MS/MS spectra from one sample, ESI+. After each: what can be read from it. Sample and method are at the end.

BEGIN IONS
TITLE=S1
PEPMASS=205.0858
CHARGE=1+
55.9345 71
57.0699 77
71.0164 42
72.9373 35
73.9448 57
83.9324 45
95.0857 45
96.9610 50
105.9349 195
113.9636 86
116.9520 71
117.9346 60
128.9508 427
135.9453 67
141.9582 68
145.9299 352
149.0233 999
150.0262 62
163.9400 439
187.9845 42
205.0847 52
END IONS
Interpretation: Ion formula probably C12H13O3+. Possibly formed in the source. Much of the strong signal is not assigned to this ion. Retention time: 198 s.

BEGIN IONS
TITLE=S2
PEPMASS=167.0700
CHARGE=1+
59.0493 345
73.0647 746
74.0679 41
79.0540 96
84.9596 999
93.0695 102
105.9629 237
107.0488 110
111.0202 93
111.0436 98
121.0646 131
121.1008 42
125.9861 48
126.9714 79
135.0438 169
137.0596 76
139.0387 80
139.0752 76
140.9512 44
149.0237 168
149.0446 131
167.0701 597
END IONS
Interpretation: C9H11O3+; most likely C9H10O3 as [M+H]+. No structure assigned. Retention time: 196 s.

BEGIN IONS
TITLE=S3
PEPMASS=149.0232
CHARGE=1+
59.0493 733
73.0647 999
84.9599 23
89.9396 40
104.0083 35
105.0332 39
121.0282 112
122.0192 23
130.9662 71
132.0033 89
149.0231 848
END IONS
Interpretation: Ion formula probably C8H5O3+. A better scan would help confirm this. Much of the strong signal is not assigned to this ion. Retention time: 191 s.

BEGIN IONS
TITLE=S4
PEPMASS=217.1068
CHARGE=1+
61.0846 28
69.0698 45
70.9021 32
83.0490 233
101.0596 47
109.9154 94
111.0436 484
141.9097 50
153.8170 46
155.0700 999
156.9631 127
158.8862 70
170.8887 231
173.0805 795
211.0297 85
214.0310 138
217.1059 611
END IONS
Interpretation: [M+H]+ of C10H16O5; best candidate, uncertain: Lactone G (AA-DEG), O=C1CCCCC(=O)OCCOCCO1. Retention time: 195 s.
Candidates, with the chance of each: Lactone G (AA-DEG), O=C1CCCCC(=O)OCCOCCO1 as [M+H]+ (64%); bis(2-hydroxyethyl) hexanedioate, O=C(CCCCC(=O)OCCO)OCCO as [M+H-H2O]+ (7%); 6-[2-(2-hydroxyethoxy)ethoxy]-6-oxohexanoic acid, O=C(O)CCCCC(=O)OCCOCCO as [M+H-H2O]+ (6%); none of these (23%)
Peak formulas, by exact mass: 69.0698 C5H9+ (loss of C5H8O5); 83.0490 C5H7O+ (loss of C5H10O4); 101.0596 C5H9O2+ (loss of C5H8O3); 111.0436 C6H7O2+ (loss of C4H10O3); 155.0700 C8H11O3+ (loss of C2H6O2); 173.0805 C8H13O4+ (loss of C2H4O); 217.1059 C10H17O5+ (precursor)

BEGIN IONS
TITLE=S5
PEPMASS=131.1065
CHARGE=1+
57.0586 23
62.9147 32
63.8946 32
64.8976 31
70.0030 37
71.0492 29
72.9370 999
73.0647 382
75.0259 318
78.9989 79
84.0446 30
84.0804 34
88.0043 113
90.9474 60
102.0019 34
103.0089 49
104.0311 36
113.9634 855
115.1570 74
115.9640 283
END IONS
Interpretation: C7H15O2+; most likely C7H14O2 as [M+H]+. No structure assigned. Much of the strong signal is not assigned to this ion. Retention time: 191 s.

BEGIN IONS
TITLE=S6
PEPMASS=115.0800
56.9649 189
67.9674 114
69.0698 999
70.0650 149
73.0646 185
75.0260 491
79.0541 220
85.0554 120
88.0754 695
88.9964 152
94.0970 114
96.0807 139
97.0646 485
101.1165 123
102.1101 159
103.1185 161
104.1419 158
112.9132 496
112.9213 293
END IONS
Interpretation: Unknown. Retention time: 199 s.

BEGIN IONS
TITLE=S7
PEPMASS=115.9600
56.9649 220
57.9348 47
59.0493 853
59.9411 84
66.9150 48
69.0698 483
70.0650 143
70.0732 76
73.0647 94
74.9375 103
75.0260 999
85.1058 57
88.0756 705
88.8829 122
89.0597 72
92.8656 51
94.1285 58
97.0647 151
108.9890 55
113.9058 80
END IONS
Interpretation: No annotation. Retention time: 199 s.

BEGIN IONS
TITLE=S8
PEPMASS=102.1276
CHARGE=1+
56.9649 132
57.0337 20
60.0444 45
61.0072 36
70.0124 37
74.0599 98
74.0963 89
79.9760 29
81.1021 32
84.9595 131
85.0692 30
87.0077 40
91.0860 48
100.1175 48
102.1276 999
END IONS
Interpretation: C6H16N+; most likely C6H15N as [M+H]+. No structure assigned. Retention time: 191 s.

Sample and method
Organisms in the study include: Bacteria, Fungi
Acquired on: Q Exactive Plus
Study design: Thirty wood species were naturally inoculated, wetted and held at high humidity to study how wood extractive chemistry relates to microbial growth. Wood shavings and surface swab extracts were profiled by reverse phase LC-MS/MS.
Method: reverse phase LC-MS/MS, Q Exactive Plus
Material: wood shavings extract
Extract: 50% methanol soak
Project: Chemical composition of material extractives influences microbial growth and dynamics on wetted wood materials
